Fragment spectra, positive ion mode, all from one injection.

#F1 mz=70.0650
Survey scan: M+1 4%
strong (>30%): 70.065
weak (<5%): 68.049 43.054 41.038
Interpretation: Composition C4H8N+; not identified further. Eluted at 769 s. Energy setting: 50.
Fragment ions: 41.038 = C3H5+; 43.054 = C3H7+; 70.065 = C4H8N+ (precursor)

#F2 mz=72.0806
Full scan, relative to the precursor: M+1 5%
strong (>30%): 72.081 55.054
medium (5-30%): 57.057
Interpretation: Composition C4H10N+; not identified further. Possibly formed in the source. Eluted at 769 s. Energy setting: 50.
Fragment ions: 55.054 = C4H7+; 72.081 = C4H10N+ (precursor)

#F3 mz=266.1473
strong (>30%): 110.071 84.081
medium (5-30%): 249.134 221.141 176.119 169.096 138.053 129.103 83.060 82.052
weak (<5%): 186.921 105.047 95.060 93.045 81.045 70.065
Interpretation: Likely formula C11H21N3O3 ([M+Na]+, ion C11H21N3NaO3+). Likely class: Carboxylic acids and derivatives. This ion alone may not settle the call. The spectrum may be mixed. Eluted at 769 s. Energy setting: 50.
Fragment ions: 70.065 = C4H8N+; 81.045 = C4H5N2+; 83.060 = C4H7N2+; 84.081 = C5H10N+; 93.045 = C5H5N2+; 95.060 = C5H7N2+; 110.071 = C5H8N3+; 129.103 = C6H13N2O+; 138.053 = C5H9NNaO2+; 176.119 = C10H14N3+

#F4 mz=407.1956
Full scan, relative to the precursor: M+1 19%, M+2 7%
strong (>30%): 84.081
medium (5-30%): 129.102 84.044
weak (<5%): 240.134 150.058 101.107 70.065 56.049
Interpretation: [M+H]+ of C16H30N4O6S; a weak lead is Lys-Glu-Met, CSCCC(NC(=O)C(CCC(=O)O)NC(=O)C(N)CCCCN)C(=O)O or something close to it. Likely class: Polypeptides. Eluted at 770 s. Energy setting: 50.
Chance of each structure for C16H30N4O6S [M+H]+: Lys-Glu-Met, CSCCC(NC(=O)C(CCC(=O)O)NC(=O)C(N)CCCCN)C(=O)O, p=63%; none of these, p=37%
Fragment ions: 56.049 = C3H6N+; 70.065 = C4H8N+; 84.044 = C4H6NO+; 84.081 = C5H10N+; 129.102 = C6H13N2O+

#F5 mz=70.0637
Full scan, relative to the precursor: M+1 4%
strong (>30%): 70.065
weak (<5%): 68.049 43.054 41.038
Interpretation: Tentative composition C4H8N+. Eluted at 770 s. Energy setting: 50.
Fragment ions: 41.038 = C3H5+; 43.054 = C3H7+; 70.065 = C4H8N+ (precursor)

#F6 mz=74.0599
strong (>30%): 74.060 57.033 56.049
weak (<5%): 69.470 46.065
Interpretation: Likely formula C3H7NO ([M+H]+, ion C3H8NO+). Eluted at 770 s. Energy setting: 50.
Chance of each structure for C3H7NO [M+H]+: Aminoacetone, CC(=O)CN, p=39%; Propanamide, CCC(N)=O, p=9%; 2-aminoprop-2-en-1-ol, C=C(N)CO, p=3%; none of these, p=49%
Fragment ions: 46.065 = C2H8N+; 56.049 = C3H6N+; 57.033 = C3H5O+; 74.060 = C3H8NO+ (precursor)

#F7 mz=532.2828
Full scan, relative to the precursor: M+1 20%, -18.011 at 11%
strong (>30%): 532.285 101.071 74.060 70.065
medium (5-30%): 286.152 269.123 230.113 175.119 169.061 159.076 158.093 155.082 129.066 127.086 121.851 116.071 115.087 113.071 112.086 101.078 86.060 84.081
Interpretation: Tentative composition C20H38N9O8+. Likely class: Polypeptides. Eluted at 770 s. Energy setting: 50.
Fragment ions: 70.065 = C4H8N+; 74.060 = C3H8NO+; 84.081 = C5H10N+; 86.060 = C4H8NO+; 101.071 = C4H9N2O+; 112.086 = C5H10N3+; 113.071 = C5H9N2O+; 115.087 = C5H11N2O+; 116.071 = C5H10NO2+; 127.086 = C6H11N2O+; 129.066 = C5H9N2O2+; 155.082 = C7H11N2O2+; 158.093 = C6H12N3O2+; 159.076 = C6H11N2O3+; 169.061 = C7H9N2O3+; 175.119 = C6H15N4O2+; 230.113 = C9H16N3O4+; 269.123 = C10H21O8+; 532.285 = C20H38N9O8+ (precursor)

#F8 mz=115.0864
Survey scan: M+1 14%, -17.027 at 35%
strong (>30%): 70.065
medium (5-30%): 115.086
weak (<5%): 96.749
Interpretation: Likely formula C5H10N2O ([M+H]+, ion C5H11N2O+). This scan alone may not settle the call. Eluted at 770 s. Energy setting: 50.
Chance of each structure for C5H10N2O [M+H]+: prolinamide, NC(=O)C1CCCN1, p=29%; 3-aminopiperidin-2-one, NC1CCCNC1=O, p=3%; none of these, p=68%
Fragment ions: 70.065 = C4H8N+; 115.086 = C5H11N2O+ (precursor)

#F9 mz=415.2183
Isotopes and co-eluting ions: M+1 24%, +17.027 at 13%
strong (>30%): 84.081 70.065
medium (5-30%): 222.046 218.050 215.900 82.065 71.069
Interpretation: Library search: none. Candidate ion formulas, none certain: C18H31N4O7+ 0.44. Fragments with one fitting formula: 84.081 C5H10N+, 82.065 C5H8N+, 70.065 C4H8N+. Possible markers: 84.081 (lysine or pipecolate immonium), 70.065 (proline immonium). Eluted at 772 s. Energy setting: 50.

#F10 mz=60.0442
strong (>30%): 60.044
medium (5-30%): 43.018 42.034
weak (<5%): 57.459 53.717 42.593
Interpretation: Composition C2H6NO+; not identified further. Likely class: Carboximidic acids and derivatives. Possibly formed in the source. Eluted at 772 s. Energy setting: 50.
Fragment ions: 42.034 = C2H4N+; 43.018 = C2H3O+; 60.044 = C2H6NO+ (precursor)

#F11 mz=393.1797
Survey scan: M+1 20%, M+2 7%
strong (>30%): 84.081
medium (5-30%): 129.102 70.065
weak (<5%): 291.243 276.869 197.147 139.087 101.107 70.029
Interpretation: [M+H]+ of C15H28N4O6S; a weak lead is Lys-Met-Asp, CSCCC(NC(=O)C(N)CCCCN)C(=O)NC(CC(=O)O)C(=O)O or something close to it. Eluted at 772 s. Energy setting: 50.
Fragment ions: 70.065 = C4H8N+; 84.081 = C5H10N+; 129.102 = C6H13N2O+

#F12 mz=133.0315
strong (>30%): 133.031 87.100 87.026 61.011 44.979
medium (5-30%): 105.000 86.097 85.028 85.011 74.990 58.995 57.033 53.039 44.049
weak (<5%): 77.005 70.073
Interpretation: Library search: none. Formula: undetermined. Neutral losses: CH2O2 to 87.026. Fragments with one fitting formula: 85.028 C4H5O2+, 57.033 C3H5O+, 53.039 C4H5+. The spectrum may be mixed. Eluted at 773 s. Energy setting: 50.

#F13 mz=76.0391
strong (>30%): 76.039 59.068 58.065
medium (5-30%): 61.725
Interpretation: Tentative composition C2H6NO2+. Eluted at 773 s. Energy setting: 50.

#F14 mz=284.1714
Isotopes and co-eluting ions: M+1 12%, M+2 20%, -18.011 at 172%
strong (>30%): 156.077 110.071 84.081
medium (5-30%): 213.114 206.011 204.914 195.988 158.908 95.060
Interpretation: [M+H]+ of C12H21N5O3; probably lysylhistidine, NCCCCC(N)C(=O)NC(Cc1cnc[nH]1)C(=O)O or a near isomer. Likely class: Carboxylic acids and derivatives. Eluted at 773 s. Energy setting: 50.
Chance of each structure for C12H21N5O3 [M+H]+: lysylhistidine, NCCCCC(N)C(=O)NC(Cc1cnc[nH]1)C(=O)O, p=71%; none of these, p=29%
Fragment ions: 84.081 = C5H10N+; 95.060 = C5H7N2+; 110.071 = C5H8N3+; 156.077 = C6H10N3O2+

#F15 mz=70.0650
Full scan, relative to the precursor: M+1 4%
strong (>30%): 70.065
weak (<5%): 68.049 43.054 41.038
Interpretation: Composition C4H8N+; not identified further. Possibly formed in the source. Eluted at 773 s. Energy setting: 50.
Fragment ions: 41.038 = C3H5+; 43.054 = C3H7+; 70.065 = C4H8N+ (precursor)

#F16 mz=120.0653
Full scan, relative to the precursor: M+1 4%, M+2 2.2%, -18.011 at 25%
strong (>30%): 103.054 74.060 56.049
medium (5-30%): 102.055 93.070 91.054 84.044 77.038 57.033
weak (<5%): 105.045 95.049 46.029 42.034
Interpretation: Composition C4H10NO3+; not identified further. Eluted at 773 s. Energy setting: 50.
Fragment ions: 56.049 = C3H6N+; 57.033 = C3H5O+; 74.060 = C3H8NO+; 84.044 = C4H6NO+; 102.055 = C4H8NO2+

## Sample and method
Organism or sample type: Escherichia coli
Mass spectrometer: Thermo Orbitrap Exploris 240
Sample: strain: clinical isolate; material: culture supernatant; time: 0 h; dose: 4x MIC
Title: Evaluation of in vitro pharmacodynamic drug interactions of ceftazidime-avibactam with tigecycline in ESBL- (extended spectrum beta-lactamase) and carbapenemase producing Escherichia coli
